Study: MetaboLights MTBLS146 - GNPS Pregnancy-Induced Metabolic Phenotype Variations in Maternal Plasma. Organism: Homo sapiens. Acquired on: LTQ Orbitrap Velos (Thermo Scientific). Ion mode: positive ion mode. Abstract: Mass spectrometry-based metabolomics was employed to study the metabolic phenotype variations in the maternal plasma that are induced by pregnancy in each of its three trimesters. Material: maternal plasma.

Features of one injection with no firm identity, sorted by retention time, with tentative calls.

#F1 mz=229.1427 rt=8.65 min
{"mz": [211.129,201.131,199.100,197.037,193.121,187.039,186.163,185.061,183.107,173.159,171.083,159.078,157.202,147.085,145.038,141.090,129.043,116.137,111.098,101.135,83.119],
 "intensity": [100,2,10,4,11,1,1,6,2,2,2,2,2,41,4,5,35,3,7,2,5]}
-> Best ion formula, uncertain: C12H21O4+. This scan alone may not settle the call.

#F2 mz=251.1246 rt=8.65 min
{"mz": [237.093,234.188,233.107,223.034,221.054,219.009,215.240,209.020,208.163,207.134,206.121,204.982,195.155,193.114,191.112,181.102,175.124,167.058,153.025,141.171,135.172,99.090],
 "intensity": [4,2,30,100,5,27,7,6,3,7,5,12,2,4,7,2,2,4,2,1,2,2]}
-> Best ion formula, uncertain: C12H20NaO4+. This ion alone may not settle the call. Much of the strong signal is not assigned to this ion.

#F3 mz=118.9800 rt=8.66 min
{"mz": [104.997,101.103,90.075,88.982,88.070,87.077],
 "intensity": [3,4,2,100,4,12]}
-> Reads as inorganic or metal-containing ion. This scan alone may not settle the call.

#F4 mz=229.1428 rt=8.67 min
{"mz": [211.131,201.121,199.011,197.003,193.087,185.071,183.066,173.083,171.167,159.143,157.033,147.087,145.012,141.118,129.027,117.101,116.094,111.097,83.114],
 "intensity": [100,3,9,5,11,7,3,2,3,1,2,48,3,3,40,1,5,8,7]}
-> Best ion formula, uncertain: C12H21O4+. This scan alone may not settle the call.
Fragment ions: m/z 211.131 C12H19O3+ loss of H2O

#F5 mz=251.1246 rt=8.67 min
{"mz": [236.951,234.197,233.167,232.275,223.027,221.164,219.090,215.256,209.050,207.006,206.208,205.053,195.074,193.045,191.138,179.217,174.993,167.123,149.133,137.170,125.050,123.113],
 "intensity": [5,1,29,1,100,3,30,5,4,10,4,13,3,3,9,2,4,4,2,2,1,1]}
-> Best ion formula, uncertain: C12H20NaO4+. This ion alone may not settle the call. Much of the strong signal is not assigned to this ion.

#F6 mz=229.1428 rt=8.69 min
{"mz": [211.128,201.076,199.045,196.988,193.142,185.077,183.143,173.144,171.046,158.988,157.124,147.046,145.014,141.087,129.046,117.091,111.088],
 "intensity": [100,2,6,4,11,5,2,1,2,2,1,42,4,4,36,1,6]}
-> Best ion formula, uncertain: C12H21O4+. This scan alone may not settle the call. Much of the strong signal is not assigned to this ion.

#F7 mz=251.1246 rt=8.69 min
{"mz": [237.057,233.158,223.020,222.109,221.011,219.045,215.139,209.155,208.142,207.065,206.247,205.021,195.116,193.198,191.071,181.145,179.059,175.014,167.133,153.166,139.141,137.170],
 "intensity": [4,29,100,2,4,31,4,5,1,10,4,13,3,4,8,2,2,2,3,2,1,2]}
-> Composition C12H20NaO4+; not identified further. This ion alone may not settle the call. Much of the strong signal is not assigned to this ion.

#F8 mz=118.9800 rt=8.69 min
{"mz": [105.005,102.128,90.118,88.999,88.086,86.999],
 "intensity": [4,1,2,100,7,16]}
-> Reads as inorganic or metal-containing ion. This scan alone may not settle the call.
